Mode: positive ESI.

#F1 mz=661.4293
76.9873,0.016
92.0956,0.014
172.0201,0.011
199.9999,0.014
207.1360,0.023 = C11H20NaO2+
273.1096,0.093 = C14H18NaO4+
291.1204,0.035 = C14H20NaO5+
307.9307,0.030
307.9602,0.018
311.2214,0.017
355.1848,0.018
373.1984,0.193 = C20H30NaO5+
373.2411,0.016
375.2171,0.029 = C22H31O5+
391.2090,0.449 = C20H32NaO6+
427.1731,0.013
450.0899,0.012
496.6875,0.014
558.6578,0.014
617.4453,0.031
633.4294,0.018
661.4286,1.000 = precursor
Call: Ion formula probably C36H62NaO9+. Estimated probability 0.70. RT = 433 s

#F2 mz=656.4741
79.0549,0.479 = C6H7+
81.0706,0.490 = C6H9+
87.0446,0.320 = C4H7O2+
91.0548,0.556 = C7H7+
93.0703,0.586 = C7H9+
95.0861,1.000 = C7H11+
105.0703,0.465 = C8H9+
109.1015,0.427 = C8H13+
119.0858,0.558 = C9H11+
121.0651,0.606 = C8H9O+
131.0860,0.381 = C10H11+
139.0752,0.333 = C8H11O2+
145.1014,0.408 = C11H13+
151.1119,0.419 = C10H15O+
167.0704,0.600 = C9H11O3+
169.1011,0.577 = C13H13+
185.0963,0.409 = C13H13O+
187.1119,0.592 = C13H15O+
215.1067,0.704 = C14H15O2+
225.2211,0.380 = C15H29O+
233.1176,0.514 = C14H17O3+
315.1962,0.488 = C20H27O3+
Call: Ion formula probably C36H66NO9+. Estimated probability 0.66. RT = 432 s

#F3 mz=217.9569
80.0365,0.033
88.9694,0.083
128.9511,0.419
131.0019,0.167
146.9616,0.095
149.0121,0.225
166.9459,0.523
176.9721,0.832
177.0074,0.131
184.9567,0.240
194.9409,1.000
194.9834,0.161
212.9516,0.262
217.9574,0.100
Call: Likely inorganic or metal-containing ion. Estimated probability 0.80. RT = 180 s

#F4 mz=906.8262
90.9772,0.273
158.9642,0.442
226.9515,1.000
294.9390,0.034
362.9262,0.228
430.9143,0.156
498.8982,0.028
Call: Probably not a sample metabolite as such: salt cluster ion, C13H13O26Na14+. A better scan would help confirm this. Estimated probability 0.88. RT = 805 s

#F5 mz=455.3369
79.0549,0.156 = C6H7+
81.0340,0.319 = C5H5O+
81.0705,0.195 = C6H9+
83.0862,0.067 = C6H11+
91.0550,0.126 = C7H7+
93.0704,0.440 = C7H9+
95.0502,0.077 = C6H7O+
95.0860,0.389 = C7H11+
105.0705,0.149 = C8H9+
107.0858,0.394 = C8H11+
109.0652,0.125 = C7H9O+
109.1018,0.153 = C8H13+
121.1017,0.314 = C9H13+
123.0807,1.000 = C8H11O+
123.1177,0.097 = C9H15+
131.0857,0.365 = C10H11+
137.1330,0.076 = C10H17+
149.0960,0.755 = C10H13O+
167.1068,0.845 = C10H15O2+
185.1171,0.093 = C10H17O3+
207.2113,0.076 = C15H27+
225.2222,0.080 = C15H29O+
Call: Ion formula probably C26H47O6+. Estimated probability 0.53. RT = 382 s

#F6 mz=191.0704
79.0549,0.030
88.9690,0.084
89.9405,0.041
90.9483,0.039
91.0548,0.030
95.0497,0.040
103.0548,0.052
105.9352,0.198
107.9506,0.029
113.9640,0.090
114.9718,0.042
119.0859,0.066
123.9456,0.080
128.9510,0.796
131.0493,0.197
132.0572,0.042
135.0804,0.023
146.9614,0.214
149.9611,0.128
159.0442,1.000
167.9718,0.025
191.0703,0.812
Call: The ion is C11H11O3+. RT = 39 s

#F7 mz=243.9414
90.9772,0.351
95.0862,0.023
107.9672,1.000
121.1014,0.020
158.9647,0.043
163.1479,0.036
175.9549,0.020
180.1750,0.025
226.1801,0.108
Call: Likely inorganic or metal-containing ion. Estimated probability 0.80. RT = 681 s

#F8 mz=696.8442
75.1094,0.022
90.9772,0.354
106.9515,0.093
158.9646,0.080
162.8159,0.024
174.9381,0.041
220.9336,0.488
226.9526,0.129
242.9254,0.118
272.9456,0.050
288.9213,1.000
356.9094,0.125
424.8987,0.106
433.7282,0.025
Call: Likely inorganic or metal-containing ion. Estimated probability 0.80. RT = 33 s

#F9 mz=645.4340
259.1306,0.150 = C14H20NaO3+
311.2193,0.298 = C16H32NaO4+
339.1939,0.052 = C20H28NaO3+
357.2036,1.000 = C20H30NaO4+
359.2201,0.023
375.2151,0.113 = C20H32NaO5+
645.4339,0.876 = precursor
Call: [M+Na]+ of C36H62O8; a weak lead is CCCCCCCCCCCCC(=O)OC(CO)COC(=O)CCCC=CCC1C(=O)CC(O)C1C=CC(O)CCCCC or something close to it. Likely class: Fatty Acyls. Estimated probability 0.51. RT = 444 s

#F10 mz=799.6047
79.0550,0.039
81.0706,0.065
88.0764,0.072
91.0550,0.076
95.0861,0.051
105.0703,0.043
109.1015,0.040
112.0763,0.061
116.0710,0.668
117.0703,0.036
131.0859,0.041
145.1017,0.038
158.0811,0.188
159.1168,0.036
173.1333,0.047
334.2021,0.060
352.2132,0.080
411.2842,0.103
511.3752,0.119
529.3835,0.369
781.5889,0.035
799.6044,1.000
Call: Formula: undetermined. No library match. RT = 294 s

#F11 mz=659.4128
205.0843,0.011
205.1212,0.017
207.0641,0.020
273.1101,0.065 = C14H18NaO4+
291.1194,0.025
293.2092,0.022 = C16H30NaO3+
311.2208,0.013
371.1830,0.160 = C20H28NaO5+
373.1981,0.015
389.1935,0.520 = C20H30NaO6+
561.3422,0.016
615.4230,0.016
659.4130,1.000 = precursor
Call: Ion C36H60NaO9+, likely [M+Na]+ of C36H60O9; structure open. Estimated probability 0.82. RT = 388 s

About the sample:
Species: Stachytarpheta cayennensis
Mass spectrometer: Q Exactive
Sample metadata: extract: methanol-water (4:1); method: C18 reverse phase, positive mode, Q Exactive; material: plant; latitude and longitude as deposited: 21.64 N, 158.07 W
Dataset: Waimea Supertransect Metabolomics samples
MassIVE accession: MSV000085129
